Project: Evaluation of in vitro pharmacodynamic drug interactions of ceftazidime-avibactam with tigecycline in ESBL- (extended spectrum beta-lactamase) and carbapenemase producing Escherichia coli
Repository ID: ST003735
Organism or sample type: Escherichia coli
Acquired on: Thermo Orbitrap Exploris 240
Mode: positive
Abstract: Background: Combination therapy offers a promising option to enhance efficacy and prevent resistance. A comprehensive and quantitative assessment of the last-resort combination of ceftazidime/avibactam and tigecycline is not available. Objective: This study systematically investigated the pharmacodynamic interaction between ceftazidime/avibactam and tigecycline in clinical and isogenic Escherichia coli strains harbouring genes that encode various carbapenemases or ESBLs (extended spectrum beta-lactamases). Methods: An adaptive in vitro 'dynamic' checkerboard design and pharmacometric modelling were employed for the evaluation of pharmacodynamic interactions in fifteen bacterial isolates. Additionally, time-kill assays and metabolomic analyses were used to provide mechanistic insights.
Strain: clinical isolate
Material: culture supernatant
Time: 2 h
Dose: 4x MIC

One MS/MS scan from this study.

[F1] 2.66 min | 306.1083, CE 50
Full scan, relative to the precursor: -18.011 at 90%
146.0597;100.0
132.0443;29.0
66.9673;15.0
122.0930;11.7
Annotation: Likely formula C14H15N3O5 ([M+H]+, ion C14H16N3O5+).
Candidates for C14H15N3O5 [M+H]+, with the chance of each: N-[(1-oxo-1,3-dihydro-2H-isoindol-2-yl)acetyl]glycylglycine, O=C(O)CNC(=O)CNC(=O)CN1Cc2ccccc2C1=O: 10%; none of these: 90%
Fragment ions: 132.0443: C8H6NO+; 146.0597: C9H8NO+
